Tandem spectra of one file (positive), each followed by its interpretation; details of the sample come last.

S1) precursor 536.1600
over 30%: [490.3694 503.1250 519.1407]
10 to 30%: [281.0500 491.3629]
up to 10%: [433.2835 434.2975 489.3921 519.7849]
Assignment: Likely siloxane background ion. A better scan would help confirm this. Estimated probability 0.93. Elutes at 10.1 min.

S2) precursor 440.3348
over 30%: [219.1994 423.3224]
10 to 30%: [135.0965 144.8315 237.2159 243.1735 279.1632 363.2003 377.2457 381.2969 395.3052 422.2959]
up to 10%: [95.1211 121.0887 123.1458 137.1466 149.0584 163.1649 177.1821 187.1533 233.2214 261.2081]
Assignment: Tentative composition C25H46NO5+. A better scan would help confirm this. Elutes at 10.1 min.

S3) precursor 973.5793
over 30%: [375.1545 431.2058 487.2963]
up to 10%: [319.1882 [C19H27O4+] 488.4634]
Assignment: C58H87O8P2+; most likely C29H43O4P as [2M+H]+. No structure assigned. This ion alone may not settle the call. Estimated probability 0.74. Elutes at 10.4 min.

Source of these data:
Species: Mus musculus
MS platform: LTQ Orbitrap Velos
Material: lung
Time: 7 days
Method: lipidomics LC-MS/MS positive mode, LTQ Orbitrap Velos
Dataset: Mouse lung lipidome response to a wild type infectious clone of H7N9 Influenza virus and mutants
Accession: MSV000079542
